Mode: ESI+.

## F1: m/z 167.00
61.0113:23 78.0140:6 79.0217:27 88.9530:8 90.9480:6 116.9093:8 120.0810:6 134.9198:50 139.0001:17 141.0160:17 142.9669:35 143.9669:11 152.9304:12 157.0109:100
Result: Formula: undetermined. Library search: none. Observed at 63 s.

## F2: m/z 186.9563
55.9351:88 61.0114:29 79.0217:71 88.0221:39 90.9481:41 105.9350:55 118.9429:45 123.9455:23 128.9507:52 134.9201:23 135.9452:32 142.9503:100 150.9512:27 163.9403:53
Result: Likely inorganic or metal-containing ion. Observed at 60 s.

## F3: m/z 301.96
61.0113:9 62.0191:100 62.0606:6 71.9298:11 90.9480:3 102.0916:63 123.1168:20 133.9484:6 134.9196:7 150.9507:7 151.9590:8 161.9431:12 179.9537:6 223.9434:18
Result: Likely inorganic or metal-containing ion. Observed at 62 s.

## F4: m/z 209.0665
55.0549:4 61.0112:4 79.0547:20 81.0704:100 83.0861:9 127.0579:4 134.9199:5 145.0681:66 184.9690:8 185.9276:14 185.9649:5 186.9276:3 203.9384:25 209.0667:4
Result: Formula: undetermined. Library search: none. Observed at 59 s.

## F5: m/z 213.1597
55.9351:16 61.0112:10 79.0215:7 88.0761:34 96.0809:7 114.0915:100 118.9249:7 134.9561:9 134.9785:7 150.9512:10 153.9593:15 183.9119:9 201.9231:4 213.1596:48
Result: Fragments with one fitting formula: 114.0915 C6H12NO+, 96.0809 C6H10N+, 88.0761 C4H10NO+. Formula: undetermined. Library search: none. Observed at 61 s.

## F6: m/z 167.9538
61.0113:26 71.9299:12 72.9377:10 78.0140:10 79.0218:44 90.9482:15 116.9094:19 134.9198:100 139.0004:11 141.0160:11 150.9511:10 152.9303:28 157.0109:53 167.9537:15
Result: Probably not a sample metabolite as such: iron adduct ion, FeC2H8O3S+. Observed at 56 s.

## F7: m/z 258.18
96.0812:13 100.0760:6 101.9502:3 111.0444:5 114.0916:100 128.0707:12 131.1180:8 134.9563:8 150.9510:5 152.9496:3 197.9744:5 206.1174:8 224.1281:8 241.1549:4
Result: Fragments with one fitting formula: 114.0916 C6H12NO+, 111.0444 C6H7O2+, 100.0760 C5H10NO+, 96.0812 C6H10N+. Formula: undetermined. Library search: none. Observed at 57 s.

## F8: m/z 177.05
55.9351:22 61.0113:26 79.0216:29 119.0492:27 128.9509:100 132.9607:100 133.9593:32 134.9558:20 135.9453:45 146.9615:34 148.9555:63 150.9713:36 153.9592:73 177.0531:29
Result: Formula: undetermined. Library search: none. Observed at 65 s.

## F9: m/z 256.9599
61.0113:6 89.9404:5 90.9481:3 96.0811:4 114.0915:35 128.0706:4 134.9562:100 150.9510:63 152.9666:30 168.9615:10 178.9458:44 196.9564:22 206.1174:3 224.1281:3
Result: Likely inorganic or metal-containing ion. Observed at 58 s.

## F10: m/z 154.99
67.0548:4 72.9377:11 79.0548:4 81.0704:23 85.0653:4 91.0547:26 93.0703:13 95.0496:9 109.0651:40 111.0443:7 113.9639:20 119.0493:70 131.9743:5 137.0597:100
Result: Likely inorganic or metal-containing ion. A better scan would help confirm this. Observed at 64 s.

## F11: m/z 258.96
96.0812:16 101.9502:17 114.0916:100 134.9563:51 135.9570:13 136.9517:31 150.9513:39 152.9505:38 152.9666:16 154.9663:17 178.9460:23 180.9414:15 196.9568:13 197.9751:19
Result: Likely inorganic or metal-containing ion. A better scan would help confirm this. Observed at 56 s.

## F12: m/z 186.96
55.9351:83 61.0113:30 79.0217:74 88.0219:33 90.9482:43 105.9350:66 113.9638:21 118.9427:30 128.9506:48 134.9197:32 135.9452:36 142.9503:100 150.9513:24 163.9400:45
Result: Likely inorganic or metal-containing ion. Observed at 57 s.

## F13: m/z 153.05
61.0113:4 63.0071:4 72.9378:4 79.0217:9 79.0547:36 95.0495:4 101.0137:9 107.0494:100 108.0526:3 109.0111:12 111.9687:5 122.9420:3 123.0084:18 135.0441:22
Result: Fragments with one fitting formula: 79.0547 C6H7+. Formula: undetermined. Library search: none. Observed at 59 s.

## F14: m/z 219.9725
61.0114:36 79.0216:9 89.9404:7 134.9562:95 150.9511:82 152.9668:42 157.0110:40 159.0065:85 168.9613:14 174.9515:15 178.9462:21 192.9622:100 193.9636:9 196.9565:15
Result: Likely inorganic or metal-containing ion. Observed at 54 s.

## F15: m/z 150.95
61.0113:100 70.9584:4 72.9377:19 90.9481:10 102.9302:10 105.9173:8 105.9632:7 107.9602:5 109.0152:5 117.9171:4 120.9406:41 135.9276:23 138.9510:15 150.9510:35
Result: Likely inorganic or metal-containing ion. Observed at 63 s.

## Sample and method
Organism: Euphorbiaceae
MS platform: Q-Exactive Plus
Preparation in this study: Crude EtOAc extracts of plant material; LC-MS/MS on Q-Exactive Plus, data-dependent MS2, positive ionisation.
Method: Q-Exactive Plus, ddMS2, positive mode
Setting: New Caledonia
Material: plant crude extract
Extract: ethyl acetate
Data set: New Caledonian Euphorbiaceae part2
Accession: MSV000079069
